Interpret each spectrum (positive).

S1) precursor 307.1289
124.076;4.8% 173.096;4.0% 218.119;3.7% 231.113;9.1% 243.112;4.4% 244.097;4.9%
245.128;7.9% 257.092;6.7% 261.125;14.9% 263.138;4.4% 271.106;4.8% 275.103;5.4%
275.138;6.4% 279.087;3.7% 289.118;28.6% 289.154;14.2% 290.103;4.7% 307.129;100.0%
Tentative composition C15H19N2O5+. Retention 3.3 min.
Fragment ions: 124.076: C7H10NO+; 173.096: C12H13O+; 231.113: C13H15N2O2+ (C2H4O3 lost); 243.112: C14H15N2O2+ (CH2O2 + H2O lost); 244.097: C14H14NO3+ (CH5NO2 lost); 245.128: C14H17N2O2+ (CH2O3 lost); 257.092: C14H13N2O3+ (CH6O2 lost); 263.138: C14H19N2O3+ (CO2 lost); 275.103: C14H15N2O4+ (CH4O lost); 289.118: C15H17N2O4+ (H2O lost); 290.103: C15H16NO5+ (NH3 lost); 307.129: precursor

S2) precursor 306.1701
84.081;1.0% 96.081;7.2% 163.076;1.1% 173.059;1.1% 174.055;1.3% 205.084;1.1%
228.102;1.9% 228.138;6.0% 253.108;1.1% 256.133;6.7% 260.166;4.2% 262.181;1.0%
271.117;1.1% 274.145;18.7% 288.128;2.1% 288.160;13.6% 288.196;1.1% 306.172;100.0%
Likely formula C17H23NO4 ([M+H]+, ion C17H24NO4+). Retention 3.4 min.
Fragment ions: 84.081: C5H10N+; 96.081: C6H10N+; 163.076: C10H11O2+; 173.059: C11H9O2+; 174.055: C10H8NO2+; 228.102: C14H14NO2+ (C3H10O2 lost); 228.138: C15H18NO+ (C2H6O3 lost); 256.133: C16H18NO2+ (CH6O2 lost); 262.181: C16H24NO2+ (CO2 lost); 288.160: C17H22NO3+ (H2O lost); 306.172: precursor

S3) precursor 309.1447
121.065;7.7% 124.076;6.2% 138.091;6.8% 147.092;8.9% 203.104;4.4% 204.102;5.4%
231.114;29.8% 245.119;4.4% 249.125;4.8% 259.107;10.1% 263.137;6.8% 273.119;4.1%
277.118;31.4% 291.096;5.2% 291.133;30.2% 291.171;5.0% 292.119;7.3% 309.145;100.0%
Tentative composition C15H21N2O5+. Retention 3.4 min.
Fragment ions: 121.065: C8H9O+; 124.076: C7H10NO+; 138.091: C8H12NO+; 147.092: C9H11N2+; 204.102: C12H14NO2+; 231.114: C13H15N2O2+ (C2H6O3 lost); 259.107: C14H15N2O3+ (CH6O2 lost); 277.118: C14H17N2O4+ (CH4O lost); 291.133: C15H19N2O4+ (H2O lost); 292.119: C15H18NO5+ (NH3 lost); 309.145: precursor

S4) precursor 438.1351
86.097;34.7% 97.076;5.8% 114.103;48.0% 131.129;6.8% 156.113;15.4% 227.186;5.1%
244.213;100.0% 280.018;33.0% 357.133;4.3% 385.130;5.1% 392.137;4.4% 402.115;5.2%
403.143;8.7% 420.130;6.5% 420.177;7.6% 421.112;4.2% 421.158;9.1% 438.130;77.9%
Small ions: 156.113 C7H14N3O+, 131.129 C5H15N4+, 114.103 C5H12N3+, 97.076 C5H9N2+, 86.097 C5H12N+. Possible markers: 86.097 (leucine or isoleucine immonium). Formula: undetermined. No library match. Retention 3.5 min.

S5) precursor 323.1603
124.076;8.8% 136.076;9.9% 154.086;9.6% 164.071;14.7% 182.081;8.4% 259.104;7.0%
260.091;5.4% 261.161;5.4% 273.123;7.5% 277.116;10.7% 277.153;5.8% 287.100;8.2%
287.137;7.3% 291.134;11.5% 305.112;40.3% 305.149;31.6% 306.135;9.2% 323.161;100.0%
Likely formula C16H22N2O5 ([M+H]+, ion C16H23N2O5+). Retention 3.5 min.
Fragment ions: 124.076: C7H10NO+; 136.076: C8H10NO+; 154.086: C8H12NO2+; 164.071: C9H10NO2+; 182.081: C9H12NO3+; 260.091: C14H14NO4+ (C2H9NO lost); 261.161: C15H21N2O2+ (CH2O3 lost); 273.123: C15H17N2O3+ (CH6O2 lost); 291.134: C15H19N2O4+ (CH4O lost); 305.149: C16H21N2O4+ (H2O lost); 323.161: precursor
Chance of each structure for C16H22N2O5 [M+H]+: CC1CCC2C3(CCN=N3)C(=O)OC3OC4(C)CCC1C32OO4: 13%; none of these: 87%

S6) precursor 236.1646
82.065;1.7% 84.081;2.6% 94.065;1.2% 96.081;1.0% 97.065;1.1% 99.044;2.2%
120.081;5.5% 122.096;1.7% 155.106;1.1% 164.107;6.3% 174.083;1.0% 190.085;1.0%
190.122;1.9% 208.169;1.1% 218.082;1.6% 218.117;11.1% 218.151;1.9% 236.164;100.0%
Composition C14H22NO2+; not identified further. Retention 3.5 min.
Fragment ions: 82.065: C5H8N+; 84.081: C5H10N+; 94.065: C6H8N+; 96.081: C6H10N+; 97.065: C6H9O+; 99.044: C5H7O2+; 120.081: C8H10N+; 122.096: C8H12N+; 155.106: C9H15O2+ (C5H7N lost); 164.107: C10H14NO+ (C4H8O lost); 190.122: C12H16NO+ (C2H6O lost); 208.169: C13H22NO+ (CO lost); 236.164: precursor

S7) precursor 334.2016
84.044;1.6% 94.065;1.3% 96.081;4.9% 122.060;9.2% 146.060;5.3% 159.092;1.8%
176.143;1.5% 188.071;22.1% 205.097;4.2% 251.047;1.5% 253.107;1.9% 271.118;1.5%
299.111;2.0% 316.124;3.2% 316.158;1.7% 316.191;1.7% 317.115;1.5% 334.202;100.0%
Ranked ion formulas (unconfirmed): C19H28NO4+ (51% of fragment height). Top candidate: [M+H]+ of C19H27NO4. Under C19H28NO4+: fragment formulas: 316.191 C19H26NO3+, 188.071 C11H10NO2+, 176.143 C12H18N+, 146.060 C9H8NO+, 122.060 C7H8NO+, 96.081 C6H10N+, 94.065 C6H8N+, 84.044 C4H6NO+. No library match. Retention 3.7 min.

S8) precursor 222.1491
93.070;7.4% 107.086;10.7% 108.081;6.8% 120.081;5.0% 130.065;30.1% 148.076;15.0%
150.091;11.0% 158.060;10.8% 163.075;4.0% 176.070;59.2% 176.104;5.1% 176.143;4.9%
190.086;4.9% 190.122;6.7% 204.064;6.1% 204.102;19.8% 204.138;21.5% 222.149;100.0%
Tentative composition C13H20NO2+. Retention 3.7 min.

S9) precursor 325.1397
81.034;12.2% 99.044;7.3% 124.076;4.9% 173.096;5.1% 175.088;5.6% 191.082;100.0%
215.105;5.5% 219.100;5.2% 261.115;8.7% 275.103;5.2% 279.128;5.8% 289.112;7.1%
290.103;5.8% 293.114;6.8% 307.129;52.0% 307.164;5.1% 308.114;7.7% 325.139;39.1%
Likely Quinoxalinedione + 2Methyl +, Cc1cc2[nH]c(=O)c(=O)n(CC(O)C(O)C(O)CO)c2cc1C or a close isomer (C15H20N2O6, [M+H]+). Retention 3.8 min.
Fragment ions: 81.034: C5H5O+; 99.044: C5H7O2+; 124.076: C7H10NO+; 173.096: C12H13O+; 191.082: C10H11N2O2+; 275.103: C14H15N2O4+ (CH6O2 lost); 290.103: C15H16NO5+ (H2O + NH3 lost); 307.129: C15H19N2O5+ (H2O lost); 325.139: precursor
Chance of each structure for C15H20N2O6 [M+H]+: Quinoxalinedione + 2Methyl +, Cc1cc2[nH]c(=O)c(=O)n(CC(O)C(O)C(O)CO)c2cc1C: 27%; none of these: 73%

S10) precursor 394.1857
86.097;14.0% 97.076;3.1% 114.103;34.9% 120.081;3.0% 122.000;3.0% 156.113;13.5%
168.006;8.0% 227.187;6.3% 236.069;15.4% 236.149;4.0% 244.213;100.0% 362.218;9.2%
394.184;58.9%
Small ions: 156.113 C7H14N3O+, 114.103 C5H12N3+, 86.097 C5H12N+. Formula: undetermined. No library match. Retention 3.8 min.

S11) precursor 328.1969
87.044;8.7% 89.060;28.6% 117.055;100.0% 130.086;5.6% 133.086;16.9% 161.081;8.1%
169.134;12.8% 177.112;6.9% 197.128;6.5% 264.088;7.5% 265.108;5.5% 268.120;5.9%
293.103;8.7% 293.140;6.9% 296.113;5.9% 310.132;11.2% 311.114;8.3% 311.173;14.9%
[M+NH4]+ of C13H26O8; a weak lead is COC(=O)COCCOCCOCCOCCOCCO or something close to it. Retention 3.8 min.
Fragment ions: 87.044: C4H7O2+; 89.060: C4H9O2+; 117.055: C5H9O3+; 133.086: C6H13O3+; 161.081: C7H13O4+; 177.112: C8H17O4+
Chance of each structure for C13H26O8 [M+NH4]+: COC(=O)COCCOCCOCCOCCOCCO: 24%; none of these: 76%

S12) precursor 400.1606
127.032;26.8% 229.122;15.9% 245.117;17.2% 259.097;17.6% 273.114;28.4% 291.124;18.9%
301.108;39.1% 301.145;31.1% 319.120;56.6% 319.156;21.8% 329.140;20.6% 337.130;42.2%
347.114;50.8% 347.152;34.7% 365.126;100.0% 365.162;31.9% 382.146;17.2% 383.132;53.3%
Tentative composition C18H26NO9+. This spectrum alone may not be enough to confirm it. Retention 3.8 min.

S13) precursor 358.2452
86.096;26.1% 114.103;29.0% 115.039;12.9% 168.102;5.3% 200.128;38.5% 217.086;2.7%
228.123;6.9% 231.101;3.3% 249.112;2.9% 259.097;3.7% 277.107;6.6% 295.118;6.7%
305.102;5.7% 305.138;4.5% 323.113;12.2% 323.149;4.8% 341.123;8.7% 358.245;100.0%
Small ions: 115.039 C5H7O3+, 114.103 C5H12N3+, 86.096 C5H12N+. Possible markers: 86.096 (leucine or isoleucine immonium). Ranked ion formulas (unconfirmed): C16H32N5O4+ (51% of fragment height). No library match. Retention 3.9 min.

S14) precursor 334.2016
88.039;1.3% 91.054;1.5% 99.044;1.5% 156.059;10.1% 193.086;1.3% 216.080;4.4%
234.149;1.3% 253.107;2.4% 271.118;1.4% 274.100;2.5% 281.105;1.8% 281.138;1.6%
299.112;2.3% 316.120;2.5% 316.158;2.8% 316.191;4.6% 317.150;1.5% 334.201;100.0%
Composition C19H28NO4+; not identified further. A better scan would help confirm this. Retention 3.9 min.

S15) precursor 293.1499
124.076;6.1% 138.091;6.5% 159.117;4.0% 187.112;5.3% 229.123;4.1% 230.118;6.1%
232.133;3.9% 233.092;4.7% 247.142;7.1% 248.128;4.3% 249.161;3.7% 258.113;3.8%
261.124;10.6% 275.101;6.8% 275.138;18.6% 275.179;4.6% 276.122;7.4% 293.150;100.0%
Likely formula C15H20N2O4 ([M+H]+, ion C15H21N2O4+). Retention 3.9 min.
Fragment ions: 124.076: C7H10NO+; 138.091: C8H12NO+; 159.117: C12H15+; 187.112: C13H15O+; 230.118: C14H16NO2+ (CH5NO2 lost); 232.133: C14H18NO2+ (CH3NO2 lost); 233.092: C12H13N2O3+ (C3H8O lost); 248.128: C14H18NO3+ (CH3NO lost); 249.161: C14H21N2O2+ (CO2 lost); 258.113: C15H16NO3+ (H2O + NH3 lost); 261.124: C14H17N2O3+ (CH4O lost); 276.122: C15H18NO4+ (NH3 lost); 293.150: precursor
Chance of each structure for C15H20N2O4 [M+H]+: Bripiodionen, CC(C)C1OC(=C2C(=O)C(CC(N)=O)N=C2O)C=CC1C: 6%; Epiderstatin, CC1CC(C)C(O)=NC1=CC(=O)CC1CC(=O)N=C(O)C1: 5%; none of these: 89%

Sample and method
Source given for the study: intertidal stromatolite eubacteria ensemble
Mass spectrometer: Q Exactive
Study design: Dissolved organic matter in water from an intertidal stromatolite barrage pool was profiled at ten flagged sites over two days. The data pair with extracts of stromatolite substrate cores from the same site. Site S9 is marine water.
Sample: method: C18 reverse phase, positive ESI, Q Exactive; site: S9; material: pool water (dissolved organic matter); setting: marine water; extract: methanol (100%)
Project: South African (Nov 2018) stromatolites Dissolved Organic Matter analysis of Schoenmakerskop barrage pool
